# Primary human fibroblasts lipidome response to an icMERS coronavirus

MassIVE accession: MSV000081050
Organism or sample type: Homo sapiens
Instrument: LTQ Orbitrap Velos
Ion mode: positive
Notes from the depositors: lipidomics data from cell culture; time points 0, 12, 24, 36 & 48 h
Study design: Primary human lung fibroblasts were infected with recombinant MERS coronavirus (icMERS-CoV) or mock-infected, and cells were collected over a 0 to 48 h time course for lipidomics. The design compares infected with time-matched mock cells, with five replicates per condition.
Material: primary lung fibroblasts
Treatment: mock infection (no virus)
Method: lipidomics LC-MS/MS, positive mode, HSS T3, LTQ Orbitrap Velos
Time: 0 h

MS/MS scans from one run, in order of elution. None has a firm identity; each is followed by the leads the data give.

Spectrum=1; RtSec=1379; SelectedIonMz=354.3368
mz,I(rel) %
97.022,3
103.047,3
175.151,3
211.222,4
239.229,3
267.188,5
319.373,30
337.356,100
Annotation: Ion formula probably C22H44NO2+. Some main peaks are unassigned, so the spectrum may be mixed.

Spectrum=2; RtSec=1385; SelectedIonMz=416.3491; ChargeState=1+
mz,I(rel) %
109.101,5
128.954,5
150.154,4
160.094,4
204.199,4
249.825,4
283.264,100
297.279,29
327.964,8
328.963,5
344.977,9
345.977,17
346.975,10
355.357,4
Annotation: Tentative formulas, best first: C22H46N3O4+, score 0.09. Low-mass fragments fit 109.101 C8H13+.

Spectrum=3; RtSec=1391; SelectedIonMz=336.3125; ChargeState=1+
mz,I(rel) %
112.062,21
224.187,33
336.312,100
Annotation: Ion C19H38N5+, likely [M+H]+ of C19H37N5; structure open. (p = 0.81).
Peak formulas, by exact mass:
- 224.187: C11H22N5+
- 336.312: C19H38N5+ precursor
Candidates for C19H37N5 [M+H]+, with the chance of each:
- 2-N,4-N-bis(2-ethylhexyl)-1,3,5-triazine-2,4-diamine, CCCCC(CC)CNc1ncnc(NCC(CC)CCCC)n1: 22%
- 2-N,2-N-dioctyl-1,3,5-triazine-2,4-diamine, CCCCCCCCN(CCCCCCCC)c1ncnc(N)n1: 5%
- CC(C)(C)CC(C)(C)Nc1ncnc(NC(C)(C)CC(C)(C)C)n1: 5%
- CCC(C)(C)C(C)(C)Nc1ncnc(NC(C)(C)C(C)(C)CC)n1: 4%
- other: 64%

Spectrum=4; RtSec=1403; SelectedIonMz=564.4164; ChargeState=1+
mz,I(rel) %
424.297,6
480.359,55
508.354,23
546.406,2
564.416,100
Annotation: Ion formula probably C35H54N3O3+. (p = 0.52).
Peak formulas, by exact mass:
- 424.297: C26H38N3O2+
- 480.359: C30H46N3O2+
- 508.354: C31H46N3O3+
- 564.416: C35H54N3O3+ precursor

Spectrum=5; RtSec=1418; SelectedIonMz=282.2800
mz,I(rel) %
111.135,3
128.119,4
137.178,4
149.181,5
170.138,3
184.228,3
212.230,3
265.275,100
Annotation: Ion formula probably C18H36NO+. A better scan would help confirm this.

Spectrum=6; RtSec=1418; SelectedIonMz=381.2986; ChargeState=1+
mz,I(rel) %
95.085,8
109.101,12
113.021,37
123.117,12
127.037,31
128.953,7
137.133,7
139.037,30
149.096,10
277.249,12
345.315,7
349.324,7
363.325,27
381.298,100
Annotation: Low-mass fragments fit 137.133 C10H17+, 123.117 C9H15+, 109.101 C8H13+, 95.085 C7H11+.

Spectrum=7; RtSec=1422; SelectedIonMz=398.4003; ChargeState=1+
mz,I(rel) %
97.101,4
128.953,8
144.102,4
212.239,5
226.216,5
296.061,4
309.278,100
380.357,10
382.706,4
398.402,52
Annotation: Ion formula probably C25H52NO2+. A better scan would help confirm this.

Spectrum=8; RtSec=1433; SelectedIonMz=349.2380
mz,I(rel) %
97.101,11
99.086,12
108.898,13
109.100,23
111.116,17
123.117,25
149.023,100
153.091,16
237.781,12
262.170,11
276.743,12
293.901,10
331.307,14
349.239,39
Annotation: Ion formula probably C21H33O4+. (p = 0.88).
Peak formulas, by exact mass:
- 97.101: C7H13+
- 109.100: C8H13+
- 111.116: C8H15+
- 123.117: C9H15+
- 149.023: C8H5O3+
- 153.091: C9H13O2+
- 349.239: C21H33O4+ precursor
Candidates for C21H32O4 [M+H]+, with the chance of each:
- 2-tridecoxycarbonylbenzoic acid, CCCCCCCCCCCCCOC(=O)c1ccccc1C(=O)O: 11%
- 2-(2,10-dimethylundecan-4-yloxycarbonyl)benzoic acid, CC(C)CCCCCC(CC(C)C)OC(=O)c1ccccc1C(=O)O: 4%
- 2-(3,10-dimethylundecan-4-yloxycarbonyl)benzoic acid, CCC(C)C(CCCCCC(C)C)OC(=O)c1ccccc1C(=O)O: 4%
- 2-(11-methyldodecan-5-yloxycarbonyl)benzoic acid, CCCCC(CCCCCC(C)C)OC(=O)c1ccccc1C(=O)O: 4%
- 2-(11-methyldodecoxycarbonyl)benzoic acid, CC(C)CCCCCCCCCCOC(=O)c1ccccc1C(=O)O: 4%
- other: 73%

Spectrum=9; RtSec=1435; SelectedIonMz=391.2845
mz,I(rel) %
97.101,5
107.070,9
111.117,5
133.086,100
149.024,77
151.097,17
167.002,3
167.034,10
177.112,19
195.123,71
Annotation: Ion formula probably C24H39O4+. (p = 0.53).
Peak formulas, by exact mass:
- 97.101: C7H13+
- 107.070: C4H11O3+
- 111.117: C8H15+
- 149.024: C8H5O3+
- 151.097: C6H15O4+
- 167.034: C8H7O4+

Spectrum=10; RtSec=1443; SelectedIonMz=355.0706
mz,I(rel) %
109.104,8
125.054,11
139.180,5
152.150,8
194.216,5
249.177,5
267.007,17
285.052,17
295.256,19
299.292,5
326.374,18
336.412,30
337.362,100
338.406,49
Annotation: Reads as siloxane background ion. A better scan would help confirm this. (p = 0.93)

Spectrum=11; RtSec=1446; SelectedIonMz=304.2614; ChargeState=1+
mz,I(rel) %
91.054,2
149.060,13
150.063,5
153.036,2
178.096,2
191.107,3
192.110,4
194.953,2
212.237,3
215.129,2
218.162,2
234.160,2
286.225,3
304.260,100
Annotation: Composition C18H35NNaO+; not identified further. Another ion of the same compound would help confirm this.

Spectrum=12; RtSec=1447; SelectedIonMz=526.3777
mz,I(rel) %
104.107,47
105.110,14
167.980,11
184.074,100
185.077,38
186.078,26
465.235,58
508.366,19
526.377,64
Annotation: Composition C26H55NO7P+; not identified further. The selected precursor is its M+2 isotope peak.

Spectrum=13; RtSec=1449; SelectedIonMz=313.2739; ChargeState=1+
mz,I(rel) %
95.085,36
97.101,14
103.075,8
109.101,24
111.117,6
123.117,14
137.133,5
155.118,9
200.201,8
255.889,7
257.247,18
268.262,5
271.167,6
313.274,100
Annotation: Tentatively the lipid MG 16:0 (C19H38O4, [M+H-H2O]+). (p = 0.70).
Peak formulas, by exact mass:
- 95.085: C7H11+
- 97.101: C7H13+
- 103.075: C5H11O2+
- 109.101: C8H13+
- 111.117: C8H15+
- 123.117: C9H15+
- 137.133: C10H17+
- 257.247: C16H33O2+
- 313.274: C19H37O3+ precursor

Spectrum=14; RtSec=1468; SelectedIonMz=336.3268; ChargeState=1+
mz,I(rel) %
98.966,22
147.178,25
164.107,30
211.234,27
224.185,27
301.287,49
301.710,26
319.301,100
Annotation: Ion formula probably C22H42NO+.

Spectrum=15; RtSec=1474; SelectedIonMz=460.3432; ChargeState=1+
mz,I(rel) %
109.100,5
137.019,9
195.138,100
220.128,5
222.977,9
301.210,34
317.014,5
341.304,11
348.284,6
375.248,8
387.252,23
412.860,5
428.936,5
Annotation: Ion formula probably C28H46NO4+. A better scan would help confirm this. (p = 0.63).
Peak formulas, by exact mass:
- 195.138: C12H19O2+
- 341.304: C21H41O3+
- 387.252: C24H35O4+

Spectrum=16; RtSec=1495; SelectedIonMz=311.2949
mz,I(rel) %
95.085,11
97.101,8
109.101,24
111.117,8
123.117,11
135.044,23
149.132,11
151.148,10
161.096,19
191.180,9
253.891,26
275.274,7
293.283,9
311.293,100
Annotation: Ion C20H39O2+, likely [M+H]+ of C20H38O2; structure open. (p = 0.74).
Peak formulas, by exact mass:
- 95.085: C7H11+
- 97.101: C7H13+
- 109.101: C8H13+
- 111.117: C8H15+
- 123.117: C9H15+
- 149.132: C11H17+
- 151.148: C11H19+
- 275.274: C20H35+
- 293.283: C20H37O+
- 311.293: C20H39O2+ precursor

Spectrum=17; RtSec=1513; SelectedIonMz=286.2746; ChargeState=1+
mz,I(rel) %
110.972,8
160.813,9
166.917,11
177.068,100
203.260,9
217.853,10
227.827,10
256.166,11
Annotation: Ion formula probably C17H36NO2+.

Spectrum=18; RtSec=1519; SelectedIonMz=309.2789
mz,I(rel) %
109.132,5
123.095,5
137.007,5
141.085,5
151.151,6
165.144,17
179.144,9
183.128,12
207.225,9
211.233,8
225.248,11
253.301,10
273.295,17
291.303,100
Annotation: Ion formula probably C20H37O2+. Some main peaks are unassigned, so the spectrum may be mixed.

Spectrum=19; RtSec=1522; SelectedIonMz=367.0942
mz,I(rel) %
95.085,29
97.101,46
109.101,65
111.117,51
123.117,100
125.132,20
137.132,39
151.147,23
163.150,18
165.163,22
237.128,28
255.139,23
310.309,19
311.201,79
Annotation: Low-mass fragments fit 165.163 C12H21+, 151.147 C11H19+, 137.132 C10H17+, 125.132 C9H17+, 123.117 C9H15+, 111.117 C8H15+, 109.101 C8H13+, 97.101 C7H13+, 95.085 C7H11+.

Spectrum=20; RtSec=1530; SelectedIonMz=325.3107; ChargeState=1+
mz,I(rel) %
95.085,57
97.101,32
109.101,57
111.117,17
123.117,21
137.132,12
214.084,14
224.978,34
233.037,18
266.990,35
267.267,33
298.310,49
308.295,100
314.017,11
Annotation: Ion formula probably C21H41O2+. A better scan would help confirm this.

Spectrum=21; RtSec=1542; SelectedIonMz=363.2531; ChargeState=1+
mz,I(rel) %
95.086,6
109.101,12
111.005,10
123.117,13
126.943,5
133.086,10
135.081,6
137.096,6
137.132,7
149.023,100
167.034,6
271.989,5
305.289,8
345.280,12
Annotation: Ion C22H35O4+, likely [M+H]+ of C22H34O4; structure open. (p = 0.85).
Peak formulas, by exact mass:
- 95.086: C7H11+
- 109.101: C8H13+
- 123.117: C9H15+
- 135.081: C9H11O+
- 137.096: C9H13O+
- 137.132: C10H17+
- 149.023: C8H5O3+
- 167.034: C8H7O4+

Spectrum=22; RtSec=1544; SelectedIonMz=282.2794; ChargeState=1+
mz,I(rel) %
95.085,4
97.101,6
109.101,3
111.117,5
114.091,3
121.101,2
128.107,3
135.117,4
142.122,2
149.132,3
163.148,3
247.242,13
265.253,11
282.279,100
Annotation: Tentatively the lipid FA 18:1 amide (C18H35NO, [M+H]+). (p = 0.53).
Peak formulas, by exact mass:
- 95.085: C7H11+
- 97.101: C7H13+
- 109.101: C8H13+
- 111.117: C8H15+
- 114.091: C6H12NO+
- 121.101: C9H13+
- 128.107: C7H14NO+
- 135.117: C10H15+
- 142.122: C8H16NO+
- 149.132: C11H17+
- 247.242: C18H31+
- 265.253: C18H33O+
- 282.279: C18H36NO+ precursor

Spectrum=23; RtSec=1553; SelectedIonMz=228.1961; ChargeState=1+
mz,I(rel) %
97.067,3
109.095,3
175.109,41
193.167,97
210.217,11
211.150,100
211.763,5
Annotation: Composition C13H26NO2+; not identified further. Some main peaks are unassigned, so the spectrum may be mixed.

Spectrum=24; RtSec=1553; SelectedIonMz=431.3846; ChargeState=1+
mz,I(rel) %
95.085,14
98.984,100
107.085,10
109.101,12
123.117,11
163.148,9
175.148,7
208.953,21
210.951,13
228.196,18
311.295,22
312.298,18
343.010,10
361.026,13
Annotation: Low-mass fragments fit 163.148 C12H19+, 123.117 C9H15+, 109.101 C8H13+, 107.085 C8H11+, 95.085 C7H11+.

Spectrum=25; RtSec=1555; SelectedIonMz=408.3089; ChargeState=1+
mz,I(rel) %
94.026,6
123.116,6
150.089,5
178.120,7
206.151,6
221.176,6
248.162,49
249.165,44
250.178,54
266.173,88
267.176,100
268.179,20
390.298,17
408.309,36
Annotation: Neutral losses: H2O to 390.298. Low-mass fragments fit 123.116 C9H15+.

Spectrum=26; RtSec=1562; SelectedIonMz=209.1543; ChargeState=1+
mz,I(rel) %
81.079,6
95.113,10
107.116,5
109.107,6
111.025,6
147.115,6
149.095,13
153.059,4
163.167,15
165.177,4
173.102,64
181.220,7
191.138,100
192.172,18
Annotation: Composition C13H21O2+; not identified further. A better scan would help confirm this. Some main peaks are unassigned, so the spectrum may be mixed.

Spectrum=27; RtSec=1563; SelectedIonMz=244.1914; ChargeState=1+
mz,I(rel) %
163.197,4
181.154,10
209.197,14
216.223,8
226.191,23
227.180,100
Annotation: Ion formula probably C13H26NO3+. A better scan would help confirm this. Some main peaks are unassigned, so the spectrum may be mixed.

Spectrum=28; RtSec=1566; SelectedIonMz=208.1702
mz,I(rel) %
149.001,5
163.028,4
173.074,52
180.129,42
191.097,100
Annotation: Composition C13H22NO+; not identified further. A better scan would help confirm this. Some main peaks are unassigned, so the spectrum may be mixed.

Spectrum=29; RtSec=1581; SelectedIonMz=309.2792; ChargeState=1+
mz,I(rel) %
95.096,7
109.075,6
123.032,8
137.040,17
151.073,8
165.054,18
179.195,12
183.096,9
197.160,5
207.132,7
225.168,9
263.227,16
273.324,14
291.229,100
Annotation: Composition C20H37O2+; not identified further. A better scan would help confirm this. Some main peaks are unassigned, so the spectrum may be mixed.
